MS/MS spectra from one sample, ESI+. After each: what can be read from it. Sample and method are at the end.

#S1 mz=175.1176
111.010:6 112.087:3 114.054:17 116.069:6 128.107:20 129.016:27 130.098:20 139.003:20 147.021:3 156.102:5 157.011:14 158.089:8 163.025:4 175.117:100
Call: Tentative composition C6H15N4O2+. This scan alone may not settle the call. It comes off at 0.3 min.

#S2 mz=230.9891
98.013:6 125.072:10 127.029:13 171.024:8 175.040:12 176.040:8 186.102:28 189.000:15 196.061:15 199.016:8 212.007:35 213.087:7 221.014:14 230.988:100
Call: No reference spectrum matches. Formula: undetermined. It comes off at 0.3 min.

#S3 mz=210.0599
129.016:46[C5H5O4+ (loss of CH7NO3)] 139.001:29 146.010:6 147.003:6 147.028:60[C5H7O5+ (loss of CH5NO2)] 157.011:39[C6H5O5+ (loss of 2 H2O + NH3)] 166.001:9 175.021:100[C6H7O6+ (loss of H2O + NH3)] 176.025:7 189.007:21 193.033:97[C6H9O7+ (loss of NH3)] 194.033:10 198.012:14 210.060:49[C6H12NO7+ (precursor)]
Call: Likely Citric acid, O=C(O)CC(O)(CC(=O)O)C(=O)O (C6H8O7, [M+NH4]+). It comes off at 0.3 min.
Ranked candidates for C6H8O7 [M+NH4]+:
- Citric acid, O=C(O)CC(O)(CC(=O)O)C(=O)O (0.79)
- Isocitric acid, O=C(O)CC(C(=O)O)C(O)C(=O)O (0.03)
- none of these (0.18)

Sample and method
Organism: Citrus sinensis
MS platform: maXis 4G
Preparation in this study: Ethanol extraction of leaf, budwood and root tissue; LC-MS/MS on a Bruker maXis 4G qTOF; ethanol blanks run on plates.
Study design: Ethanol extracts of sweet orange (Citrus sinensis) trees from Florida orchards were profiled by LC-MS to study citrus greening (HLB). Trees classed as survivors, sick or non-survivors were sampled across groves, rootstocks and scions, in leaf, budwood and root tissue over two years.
Setting: orchard grove
Strain: Valencia scion
Extract: ethanol
Genotype: rootstock Swingle
Disease rating: 5
Material: Roots
Project: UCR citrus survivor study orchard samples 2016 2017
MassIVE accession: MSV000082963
